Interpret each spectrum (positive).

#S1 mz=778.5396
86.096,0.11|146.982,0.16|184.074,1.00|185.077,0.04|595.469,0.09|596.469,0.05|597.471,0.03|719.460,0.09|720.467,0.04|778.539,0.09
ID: Tentative composition C42H78NNaO8P+. This spectrum alone may not be enough to confirm it. RT 20.0 min.

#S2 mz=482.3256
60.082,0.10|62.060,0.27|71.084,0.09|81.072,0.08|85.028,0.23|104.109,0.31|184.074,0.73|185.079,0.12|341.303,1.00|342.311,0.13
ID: Neutral losses: C2H8NO4P to 341.303. Low-mass fragments fit 85.028 C4H5O2+, 62.060 C2H8NO+. Commonly read as 85.028 (the acylcarnitine marker), though other structures fit. No confident formula. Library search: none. RT 22.0 min.

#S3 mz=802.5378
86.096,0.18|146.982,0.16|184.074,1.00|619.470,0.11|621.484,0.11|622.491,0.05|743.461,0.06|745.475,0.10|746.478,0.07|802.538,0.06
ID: Tentative composition C44H78NNaO8P+. RT 17.7 min.

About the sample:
Study organism: Homo sapiens
Instrument: 6545 Q-TOF LC/MS
Preparation in this study: 5 million A549 cells extracted with cold methanol/water, lyophilized, redissolved in acetonitrile/water; Agilent 1290 UHPLC with Poroshell 120 SB-C18 column, Agilent 6545 Q-TOF.
Project: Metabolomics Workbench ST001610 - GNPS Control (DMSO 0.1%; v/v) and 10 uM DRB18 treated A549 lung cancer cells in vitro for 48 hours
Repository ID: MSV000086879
